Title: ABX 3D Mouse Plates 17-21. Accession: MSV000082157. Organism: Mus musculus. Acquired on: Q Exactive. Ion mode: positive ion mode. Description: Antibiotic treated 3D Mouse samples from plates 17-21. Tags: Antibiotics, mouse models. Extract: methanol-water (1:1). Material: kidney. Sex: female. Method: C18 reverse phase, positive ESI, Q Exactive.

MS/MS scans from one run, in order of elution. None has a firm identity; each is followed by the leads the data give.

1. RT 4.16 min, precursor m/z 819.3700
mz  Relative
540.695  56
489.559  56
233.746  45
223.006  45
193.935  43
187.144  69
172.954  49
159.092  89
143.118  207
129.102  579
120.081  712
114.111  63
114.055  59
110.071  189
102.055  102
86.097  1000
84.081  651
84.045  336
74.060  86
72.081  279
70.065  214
Small ions: 159.092 C10H11N2+, 143.118 C7H15N2O+, 129.102 C6H13N2O+, 120.081 C8H10N+, 114.055 C5H8NO2+, 110.071 C5H8N3+, 102.055 C4H8NO2+, 86.097 C5H12N+, 84.081 C5H10N+, 84.045 C4H6NO+, 74.060 C3H8NO+, 72.081 C4H10N+, 70.065 C4H8N+. Possible markers: 120.081 (phenylalanine immonium), 110.071 (histidine immonium), 86.097 (leucine or isoleucine immonium). No confident formula. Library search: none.

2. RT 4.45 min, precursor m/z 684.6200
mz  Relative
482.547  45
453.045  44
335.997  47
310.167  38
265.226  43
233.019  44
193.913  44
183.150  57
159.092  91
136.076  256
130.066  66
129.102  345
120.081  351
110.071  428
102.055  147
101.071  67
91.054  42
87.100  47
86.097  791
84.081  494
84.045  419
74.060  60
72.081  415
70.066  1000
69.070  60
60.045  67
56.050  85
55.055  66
Small ions: 159.092 C10H11N2+, 136.076 C8H10NO+, 130.066 C9H8N+, 129.102 C6H13N2O+, 120.081 C8H10N+, 110.071 C5H8N3+, 102.055 C4H8NO2+, 101.071 C4H9N2O+, 86.097 C5H12N+, 84.081 C5H10N+, 84.045 C4H6NO+, 74.060 C3H8NO+, 72.081 C4H10N+, 70.066 C4H8N+, 69.070 C5H9+, 60.045 C2H6NO+, 56.050 C3H6N+, 55.055 C4H7+. Possible markers: 136.076 (tyrosine immonium), 120.081 (phenylalanine immonium), 110.071 (histidine immonium). No confident formula. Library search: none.

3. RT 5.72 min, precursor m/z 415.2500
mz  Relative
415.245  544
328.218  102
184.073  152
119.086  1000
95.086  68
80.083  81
Small ions: 119.086 C9H11+, 95.086 C7H11+. No confident formula. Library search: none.

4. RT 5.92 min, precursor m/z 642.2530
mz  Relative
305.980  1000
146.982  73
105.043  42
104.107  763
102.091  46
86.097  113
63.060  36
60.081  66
Small ions: 104.107 C5H14NO+, 86.097 C5H12N+, 60.081 C3H10N+. Possible markers: 104.107 (choline). No confident formula. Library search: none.

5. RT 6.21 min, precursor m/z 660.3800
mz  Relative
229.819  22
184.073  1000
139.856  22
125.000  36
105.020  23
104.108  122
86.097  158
Small ions: 104.108 C5H14NO+, 86.097 C5H12N+. No confident formula. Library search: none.

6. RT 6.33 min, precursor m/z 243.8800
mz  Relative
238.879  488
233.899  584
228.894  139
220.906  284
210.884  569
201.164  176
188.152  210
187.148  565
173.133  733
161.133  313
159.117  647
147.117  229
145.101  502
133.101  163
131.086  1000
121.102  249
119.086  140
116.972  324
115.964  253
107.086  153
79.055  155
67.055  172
No confident formula. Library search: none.

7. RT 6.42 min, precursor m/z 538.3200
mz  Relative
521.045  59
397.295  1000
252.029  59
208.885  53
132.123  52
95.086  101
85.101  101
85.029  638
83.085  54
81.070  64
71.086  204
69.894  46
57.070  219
Candidate ion formulas, none certain: C29H48NO6S+ 0.82. Assuming C29H48NO6S+: peaks explained: 397.295 C23H41O5+, 95.086 C7H11+, 85.101 C6H13+, 85.029 C4H5O2+, 83.085 C6H11+, 81.070 C6H9+, 71.086 C5H11+, 57.070 C4H9+. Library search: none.

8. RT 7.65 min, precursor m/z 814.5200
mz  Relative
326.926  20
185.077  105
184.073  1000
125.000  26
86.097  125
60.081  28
Tentative composition C43H77NO11P+. Likely class: Glycerophospholipids.
Peak assignments: m/z 184.073 C5H15NO4P+; m/z 86.097 C5H12N+

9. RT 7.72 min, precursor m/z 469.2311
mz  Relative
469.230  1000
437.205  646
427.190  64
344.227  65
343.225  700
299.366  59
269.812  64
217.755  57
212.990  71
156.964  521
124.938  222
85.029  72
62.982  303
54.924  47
Neutral losses: CH4O to 437.205. Small ions: 85.029 C4H5O2+. No confident formula. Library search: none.

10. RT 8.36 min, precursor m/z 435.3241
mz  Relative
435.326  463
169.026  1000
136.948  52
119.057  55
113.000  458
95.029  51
Tentative composition C23H48O5P+.
Peak assignments: m/z 435.326 precursor; m/z 169.026 C4H10O5P+; m/z 113.000 CH6O4P+

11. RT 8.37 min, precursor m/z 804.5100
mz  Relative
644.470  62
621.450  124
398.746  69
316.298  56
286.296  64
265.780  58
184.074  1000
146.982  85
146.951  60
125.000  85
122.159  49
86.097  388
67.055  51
Small ions: 86.097 C5H12N+, 67.055 C5H7+. No confident formula. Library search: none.
